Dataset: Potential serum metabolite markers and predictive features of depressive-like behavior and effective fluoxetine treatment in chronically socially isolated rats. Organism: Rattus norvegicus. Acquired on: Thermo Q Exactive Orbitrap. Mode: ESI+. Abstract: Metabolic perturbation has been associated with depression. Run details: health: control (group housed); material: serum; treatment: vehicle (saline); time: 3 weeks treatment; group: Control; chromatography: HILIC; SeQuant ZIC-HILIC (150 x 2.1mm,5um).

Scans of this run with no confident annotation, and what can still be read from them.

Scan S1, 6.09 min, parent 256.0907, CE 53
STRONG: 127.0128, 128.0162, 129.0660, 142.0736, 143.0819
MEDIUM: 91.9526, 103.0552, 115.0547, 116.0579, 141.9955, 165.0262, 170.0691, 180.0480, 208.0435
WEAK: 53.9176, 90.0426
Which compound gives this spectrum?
Best ion formula, uncertain: C13H17ClNO2+. The selected precursor is its M+2 isotope peak.

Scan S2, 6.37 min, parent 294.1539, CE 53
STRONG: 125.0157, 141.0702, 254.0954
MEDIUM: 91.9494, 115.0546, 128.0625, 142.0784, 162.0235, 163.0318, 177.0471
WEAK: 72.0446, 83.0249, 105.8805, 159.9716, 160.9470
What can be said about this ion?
Best ion formula, uncertain: C12H24NO7+. A better scan would help confirm this. Some main peaks are unassigned, so the spectrum may be mixed.

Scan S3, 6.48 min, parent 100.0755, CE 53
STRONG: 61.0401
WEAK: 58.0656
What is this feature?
Best ion formula, uncertain: C5H10NO+. A better scan would help confirm this. Some main peaks are unassigned, so the spectrum may be mixed.

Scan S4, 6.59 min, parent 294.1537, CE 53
STRONG: 86.0967 [C5H12N+], 128.1074 [C7H14NO+]
MEDIUM: 56.0498 [C3H6N+], 59.0371, 69.0338 [C4H5O+], 72.0446 [C3H6NO+], 73.9620, 91.9511, 97.0291 [C5H5O2+], 101.0727, 115.9807, 132.1020 [C6H14NO2+], 159.1858, 174.1124 [C8H16NO3+], 258.1362, 276.1447 [C12H22NO6+ (H2O lost)], 294.1539 [C12H24NO7+ precursor]
Which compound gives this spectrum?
C12H24NO7+; most likely C12H23NO7 as [M+H]+. No structure assigned. A better scan would help confirm this.
Candidates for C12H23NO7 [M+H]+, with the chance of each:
- CC(C)CC(NC(C=O)C(O)C(O)C(O)CO)C(=O)O: 38%
- CC(C)CC(N)C(=O)OCC(O)C(O)C(O)C(O)C=O: 5%
- CC(C)CC(N)C(=O)OC(C=O)C(O)C(O)C(O)CO: 3%
- not listed: 54%

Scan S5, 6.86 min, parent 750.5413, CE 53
STRONG: 55.0548 [C4H7+], 67.0546 [C5H7+], 79.0545 [C6H7+], 91.0546 [C7H7+]
MEDIUM: 53.0391 [C4H5+], 57.0340 [C3H5O+], 65.0390 [C5H5+], 81.0703 [C6H9+], 93.0704 [C7H9+], 95.0494 [C6H7O+], 105.0703 [C8H9+], 361.2752 [C23H37O3+], 392.2932 [C20H43NO4P+]
WEAK: 55.0184 [C3H3O+], 57.0705 [C4H9+], 69.0338 [C4H5O+], 69.0701 [C5H9+], 95.0858 [C7H11+], 98.9845 [H4O4P+], 105.0451, 107.0860 [C8H11+], 117.0708 [C9H9+], 119.0857 [C9H11+], 128.0628, 131.0860 [C10H11+], 484.2828 [C25H43NO6P+], 521.4718, 611.5416 [C41H71O3+]
Identity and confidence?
Best ion formula, uncertain: C43H77NO7P+.

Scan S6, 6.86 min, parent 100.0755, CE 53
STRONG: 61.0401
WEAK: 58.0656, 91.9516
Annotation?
Best ion formula, uncertain: C5H10NO+. A better scan would help confirm this. Some main peaks are unassigned, so the spectrum may be mixed.

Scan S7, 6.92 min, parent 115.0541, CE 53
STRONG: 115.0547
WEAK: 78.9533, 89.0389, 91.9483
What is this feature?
Best ion formula, uncertain: C9H7+. A better scan would help confirm this.

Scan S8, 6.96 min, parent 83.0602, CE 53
STRONG: 56.0500 [C3H6N+ (HCN lost)], 74.0966
MEDIUM: 59.0637, 70.9074
Annotation?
C4H7N2+; most likely C4H6N2 as [M+H]+. No structure assigned.
Candidates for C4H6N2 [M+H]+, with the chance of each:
- Fomepizole, Cc1cn[nH]c1: 41%
- 1-Methylimidazole, Cn1ccnc1: 11%
- 4-methylimidazole, Cc1cnc[nH]1: 6%
- not listed: 42%

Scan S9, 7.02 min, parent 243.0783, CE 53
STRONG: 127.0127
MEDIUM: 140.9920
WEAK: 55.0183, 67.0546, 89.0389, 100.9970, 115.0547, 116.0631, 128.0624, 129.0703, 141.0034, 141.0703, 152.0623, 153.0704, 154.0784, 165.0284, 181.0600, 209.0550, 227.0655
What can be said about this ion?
No annotation.

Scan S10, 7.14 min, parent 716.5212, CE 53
STRONG: 55.0547 [C4H7+], 67.0546 [C5H7+], 576.5078
MEDIUM: 57.0703 [C4H9+], 79.0545 [C6H7+], 81.0703 [C6H9+], 91.0544 [C7H7+], 95.0859 [C7H11+]
WEAK: 53.0392 [C4H5+], 65.0389 [C5H5+], 68.0578, 69.0703 [C5H9+], 71.0859 [C5H11+], 174.9828, 315.8988, 355.4203, 422.0581, 474.8304
What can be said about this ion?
Best ion formula, uncertain: C39H75NO8P+.

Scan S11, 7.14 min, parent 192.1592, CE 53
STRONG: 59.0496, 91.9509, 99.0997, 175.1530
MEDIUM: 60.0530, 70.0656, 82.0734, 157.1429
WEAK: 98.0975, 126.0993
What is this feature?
Ion formula C9H22NO3+; adduct and structure open. Some main peaks are unassigned, so the spectrum may be mixed.

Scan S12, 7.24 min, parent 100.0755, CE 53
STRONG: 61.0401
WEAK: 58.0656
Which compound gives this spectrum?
C5H10NO+; most likely C5H9NO as [M+H]+. No structure assigned. Some main peaks are unassigned, so the spectrum may be mixed.

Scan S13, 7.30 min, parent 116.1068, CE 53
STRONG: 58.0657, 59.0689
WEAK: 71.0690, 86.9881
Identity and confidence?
Ion formula C6H14NO+; adduct and structure open. Some main peaks are unassigned, so the spectrum may be mixed.

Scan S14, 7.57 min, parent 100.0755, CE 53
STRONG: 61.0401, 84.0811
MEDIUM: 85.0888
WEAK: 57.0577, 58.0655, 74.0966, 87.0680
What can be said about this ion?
Best ion formula, uncertain: C5H10NO+. Some main peaks are unassigned, so the spectrum may be mixed.

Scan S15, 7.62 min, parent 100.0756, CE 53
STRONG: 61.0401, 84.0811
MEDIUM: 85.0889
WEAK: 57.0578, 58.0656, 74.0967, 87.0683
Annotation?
Best ion formula, uncertain: C5H10NO+. May be an in-source fragment. Some main peaks are unassigned, so the spectrum may be mixed.

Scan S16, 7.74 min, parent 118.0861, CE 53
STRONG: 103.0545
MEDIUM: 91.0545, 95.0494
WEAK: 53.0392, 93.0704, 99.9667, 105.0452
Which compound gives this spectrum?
Ion formula C5H12NO2+; adduct and structure open. Some main peaks are unassigned, so the spectrum may be mixed.

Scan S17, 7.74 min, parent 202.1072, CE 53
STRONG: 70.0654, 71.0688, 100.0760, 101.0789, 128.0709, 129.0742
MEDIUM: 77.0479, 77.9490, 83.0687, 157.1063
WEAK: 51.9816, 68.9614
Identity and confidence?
C9H16NO4+; most likely C9H15NO4 as [M+H]+. No structure assigned.

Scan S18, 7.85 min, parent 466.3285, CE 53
STRONG: 55.0547 [C4H7+], 84.0811 [C5H10N+], 98.9844 [H4O4P+], 295.3197
MEDIUM: 51.9256, 56.0500 [C3H6N+], 68.0497 [C4H6N+], 69.0704 [C5H9+], 82.0653 [C5H8N+], 85.0843, 91.9514, 313.3303, 388.9809, 449.3235
WEAK: 57.0703 [C4H9+], 58.0655 [C3H8N+], 67.0547 [C5H7+], 69.0531, 79.0547 [C6H7+], 83.0855 [C6H11+], 103.1034, 121.1292, 188.0298, 333.9689
Best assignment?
Probably LPE O-18:1, C23H48NO6P, as [M+H]+. A better scan would help confirm this.

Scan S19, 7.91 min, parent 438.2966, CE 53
STRONG: 55.0548 [C4H7+], 56.0500 [C3H6N+], 84.0811 [C5H10N+], 98.9844 [H4O4P+], 267.2897
MEDIUM: 56.0579, 57.0341 [C3H5O+], 57.0703 [C4H9+], 58.0658 [C3H8N+], 67.0546 [C5H7+], 68.0497 [C4H6N+], 69.0701 [C5H9+], 70.0655 [C4H8N+], 85.0843, 91.9519, 130.0814, 266.2838, 275.1785 [C14H28O3P+], 285.2995, 300.9559, 380.2989, 421.2932
WEAK: 71.0649
Identity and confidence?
Ion formula C21H45NO6P+; adduct and structure open. A better scan would help confirm this.
